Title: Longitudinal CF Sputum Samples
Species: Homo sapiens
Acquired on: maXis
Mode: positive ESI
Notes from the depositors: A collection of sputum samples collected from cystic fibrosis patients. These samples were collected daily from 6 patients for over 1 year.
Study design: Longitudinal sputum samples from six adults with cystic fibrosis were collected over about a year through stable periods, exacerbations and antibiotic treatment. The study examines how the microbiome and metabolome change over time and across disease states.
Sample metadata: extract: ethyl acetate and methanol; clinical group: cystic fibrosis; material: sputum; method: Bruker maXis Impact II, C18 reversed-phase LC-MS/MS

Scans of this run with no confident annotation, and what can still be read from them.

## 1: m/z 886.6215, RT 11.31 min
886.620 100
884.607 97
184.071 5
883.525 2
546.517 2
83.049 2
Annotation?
Composition C46H89NNaO13+; not identified further. This ion alone may not settle the call.

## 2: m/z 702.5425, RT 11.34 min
339.290 100 C21H39O3+
337.272 58 C21H37O3+
184.074 47 C12H10NO+
264.270 39
340.295 25
364.259 21 C18H39NO4P+
561.517 16
264.306 15
537.305 14
562.532 13 C33H73NO3P+
559.513 12
371.370 12
149.133 11 C11H17+
264.238 10
Identity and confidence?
Best ion formula, uncertain: C39H77NO7P+. (p = 0.77)

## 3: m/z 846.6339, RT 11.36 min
184.073 100 C5H15NO4P+
846.631 15 precursor
787.564 14 C47H80O7P+
808.009 6
789.576 6 C47H82O7P+
785.545 5
784.536 5
788.568 4
663.556 4
185.076 4
791.578 3
783.534 3
659.531 3
842.611 3
What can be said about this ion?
A weak lead: PC O-42:7, C50H88NO7P, [M+H]+. A better scan would help confirm this. (p = 0.69)

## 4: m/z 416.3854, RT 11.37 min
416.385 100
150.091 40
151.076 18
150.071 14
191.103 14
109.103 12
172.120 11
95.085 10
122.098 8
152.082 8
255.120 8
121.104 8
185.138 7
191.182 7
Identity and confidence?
Fragments with one fitting formula: 150.091 C9H12NO+, 95.085 C7H11+. No confident formula. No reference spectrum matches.

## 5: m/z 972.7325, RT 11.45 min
630.619 100 C42H80NO2+
954.721 39 C54H100NO12+
264.266 38
631.618 30
955.734 24
632.622 15
612.616 11
265.272 11
768.584 8 C40H82NO12+
613.604 7
968.688 7
648.623 5
600.603 4
266.274 4
Annotation?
Likely formula C54H101NO13 ([M+H]+, ion C54H102NO13+). Class: Sphingolipids. A better scan would help confirm this. (p = 0.92)

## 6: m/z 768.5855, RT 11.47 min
184.073 100 C5H15NO4P+
709.510 16
768.586 13 precursor
146.982 8
710.513 7
563.539 6 C37H71O3+
185.076 4
585.517 3
711.521 2
Annotation?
Best ion formula, uncertain: C44H83NO7P+. A better scan would help confirm this. (p = 0.69)

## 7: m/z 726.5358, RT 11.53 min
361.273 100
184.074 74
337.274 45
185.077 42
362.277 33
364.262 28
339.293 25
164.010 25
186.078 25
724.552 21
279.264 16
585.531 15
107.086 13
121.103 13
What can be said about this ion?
Fragments with one fitting formula: 107.086 C8H11+. No confident formula. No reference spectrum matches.

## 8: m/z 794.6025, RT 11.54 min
184.072 100 C5H15NO4P+
794.602 22 precursor
735.529 16 C43H76O7P+
736.538 7
185.077 5
146.982 5
737.543 4
792.583 3
589.557 3
733.518 3
611.550 2
Best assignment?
Likely formula C46H84NO7P ([M+H]+, ion C46H85NO7P+). A better scan would help confirm this. (p = 0.85)

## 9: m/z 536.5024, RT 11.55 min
262.252 100 C18H32N+
263.256 19
282.275 16
264.263 9
250.252 7 C17H32N+
107.087 7
283.286 6
279.120 6
280.267 5
377.229 5
251.093 5
191.075 5
223.095 5
277.148 4
Annotation?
A weak lead: Cer 34:2;O2, C34H65NO3, [M+H]+. (p = 0.65)

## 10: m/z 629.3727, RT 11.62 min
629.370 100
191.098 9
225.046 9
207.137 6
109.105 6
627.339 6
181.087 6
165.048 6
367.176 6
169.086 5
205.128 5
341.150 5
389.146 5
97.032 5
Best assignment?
Best ion formula, uncertain: C38H55NaO4P+. This ion alone may not settle the call.

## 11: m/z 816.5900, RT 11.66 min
184.073 100
757.511 15 C43H75NaO7P+
758.515 11
816.590 10 precursor
759.513 6
146.983 6 C4H4O4P+
814.641 6
760.533 4
633.530 4
635.537 4
185.077 3
634.511 3
755.491 3
Which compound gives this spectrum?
Best ion formula, uncertain: C46H84NNaO7P+. Class: Glycerophospholipids. (p = 0.85)

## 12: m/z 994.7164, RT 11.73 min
994.715 100 precursor
355.069 3
489.080 3
637.417 3 C32H61O12+
810.608 3
149.043 2
115.076 2 C6H11O2+
749.492 2 C38H71NO13+•
417.000 2
546.263 2
253.101 2 C20H13+
123.086 2
656.747 2
722.542 2 C38H76NO11+
What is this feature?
Best ion formula, uncertain: C54H101NNaO13+. This ion alone may not settle the call. (p = 0.89)

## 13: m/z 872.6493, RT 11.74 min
184.072 100 C5H15NO4P+
872.649 46 precursor
813.574 26 C49H82O7P+
146.982 11
870.655 11
811.568 10
123.044 9 C7H7O2+
689.593 9
534.521 8 C35H68NO2+
814.564 7
808.562 7
809.572 6
237.107 6
329.125 6
What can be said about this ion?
Best ion formula, uncertain: C52H91NO7P+. (p = 0.58)

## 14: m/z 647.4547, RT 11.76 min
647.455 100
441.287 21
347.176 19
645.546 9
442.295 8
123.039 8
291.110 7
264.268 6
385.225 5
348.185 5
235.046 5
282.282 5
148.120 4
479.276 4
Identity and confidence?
Composition C42H64O3P+; not identified further. A better scan would help confirm this.

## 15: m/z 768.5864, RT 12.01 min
184.073 100 C5H15NO4P+
709.514 33 C41H74O7P+
768.585 30 precursor
710.517 13
146.981 13
563.540 12 C37H71O3+
585.519 6
711.526 5
627.537 4
164.008 3
564.539 3
86.097 3
725.508 2
185.075 2
Identity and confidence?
Probably PC O-36:4, C44H82NO7P, as [M+H]+. A better scan would help confirm this. (p = 0.76)

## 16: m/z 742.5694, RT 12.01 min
184.072 100 C5H15NO4P+
683.496 21 C39H72O7P+
742.571 14 precursor
146.981 9
684.502 6
537.525 6
603.532 3
605.557 3
685.504 3
559.500 3
164.007 2
86.098 2
538.531 2
Best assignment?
Probably PC O-34:3, C42H80NO7P, as [M+H]+. (p = 0.77)

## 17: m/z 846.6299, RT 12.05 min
184.072 100
787.557 31 C45H81NaO7P+
846.627 28 precursor
785.563 11
784.529 10
843.620 10
788.557 9 C44H80NNaO7P+
185.077 8
785.522 8
842.593 7
789.573 7 C45H83NaO7P+
844.601 7
807.992 7
790.594 7
Identity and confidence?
Best ion formula, uncertain: C48H90NNaO7P+. This ion alone may not settle the call. (p = 0.74)

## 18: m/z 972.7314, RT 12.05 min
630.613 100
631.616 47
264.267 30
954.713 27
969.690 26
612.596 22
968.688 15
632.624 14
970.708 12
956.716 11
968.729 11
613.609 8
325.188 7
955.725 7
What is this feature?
Composition C54H102NO13+; not identified further.

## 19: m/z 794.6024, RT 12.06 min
184.073 100 C5H15NO4P+
794.600 21
735.529 18 C43H76O7P+
146.981 12
736.535 9
589.549 7
737.538 5
611.530 4
185.076 4
733.513 3
792.594 3
734.514 2
612.547 2
86.094 2
What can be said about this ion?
Probably PC O-38:5, C46H84NO7P, as [M+H]+. A better scan would help confirm this. (p = 0.73)

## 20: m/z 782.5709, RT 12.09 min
184.073 100 C5H15NO4P+
782.567 16 precursor
389.306 12 C25H41O3+
146.980 9
599.508 8
723.481 6
723.509 6
726.499 5
639.565 5
600.491 5
724.487 4 C40H71NO8P+
577.518 4 C37H69O4+
780.577 4
601.510 3
Best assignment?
Best ion formula, uncertain: C44H81NO8P+. A better scan would help confirm this. (p = 0.72)

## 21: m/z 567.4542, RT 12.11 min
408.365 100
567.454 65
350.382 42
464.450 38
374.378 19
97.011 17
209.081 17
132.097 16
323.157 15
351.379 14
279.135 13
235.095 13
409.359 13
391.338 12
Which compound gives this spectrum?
Best ion formula, uncertain: C33H63N2O3S+. A better scan would help confirm this.

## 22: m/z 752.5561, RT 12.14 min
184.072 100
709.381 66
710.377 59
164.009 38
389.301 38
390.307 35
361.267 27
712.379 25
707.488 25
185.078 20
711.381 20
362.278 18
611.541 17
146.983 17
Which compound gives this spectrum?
Composition C43H79NO7P+; not identified further.

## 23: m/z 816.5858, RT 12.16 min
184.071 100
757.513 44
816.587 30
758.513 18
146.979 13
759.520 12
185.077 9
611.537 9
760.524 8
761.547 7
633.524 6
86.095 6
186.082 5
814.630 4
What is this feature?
Composition C46H84NNaO7P+; not identified further. This ion alone may not settle the call.

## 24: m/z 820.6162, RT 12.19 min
184.072 100 C5H15NO4P+
820.621 14 precursor
146.981 12
185.077 11
761.539 9
757.509 7
816.573 6
759.529 6
818.601 6
758.511 5
817.585 4
764.568 4
634.509 4
763.552 3
What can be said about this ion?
Probably PC O-40:6, C48H86NO7P, as [M+H]+. A better scan would help confirm this. (p = 0.77)

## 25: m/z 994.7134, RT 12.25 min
994.718 100 precursor
794.599 7 C42H84NO12+
286.988 6 C6H7O13+
746.517 5 C41H73NNaO9+
768.626 5
742.580 5
196.099 4
501.297 4
677.467 4
441.201 4
407.279 4 C24H39O5+
293.201 4
309.126 4 C23H17O+
991.691 4
What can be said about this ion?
Probably Hex2Cer 42:2;O2, C54H101NO13, as [M+Na]+. This ion alone may not settle the call. (p = 0.77)

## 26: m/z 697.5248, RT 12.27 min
514.457 100 C32H61NNaO2+
638.452 67 C34H66NNaO6P+
515.463 45
697.524 36 precursor
146.980 27
337.271 27
639.456 20
184.072 16
269.137 15
492.467 15
237.113 13
209.079 12
186.081 12
335.215 10
Annotation?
A weak lead: SM 32:1;O2, C37H75N2O6P, [M+Na]+. (p = 0.56)

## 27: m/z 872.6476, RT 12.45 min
184.072 100 C5H15NO4P+
813.589 27
815.559 14
816.583 12
667.588 11
689.591 10
195.096 10
593.270 9
365.221 9
814.568 9
138.061 8
750.499 8
259.131 8 C16H19O3+
433.285 8 C26H42O3P+
What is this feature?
Best ion formula, uncertain: C52H91NO7P+. A better scan would help confirm this. (p = 0.72)

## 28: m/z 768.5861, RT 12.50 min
184.073 100 C5H15NO4P+
709.514 44 C41H74O7P+
768.589 32 precursor
710.518 21
146.981 19
563.538 16 C37H71O3+
164.008 9
585.518 5
564.539 5
185.076 4
627.540 4
711.519 3
120.966 3
86.097 3
Identity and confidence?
Best ion formula, uncertain: C44H83NO7P+. A better scan would help confirm this. (p = 0.72)

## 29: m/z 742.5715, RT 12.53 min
184.073 100 C5H15NO4P+
683.498 26 C39H72O7P+
742.574 19 precursor
146.982 13
684.502 12
537.525 10 C35H69O3+
603.528 8
538.523 7
703.468 6
185.079 4
164.009 4
120.968 4 C2H2O4P+
605.550 4
599.494 3
Annotation?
Probably PC O-34:3, C42H80NO7P, as [M+H]+. (p = 0.76)
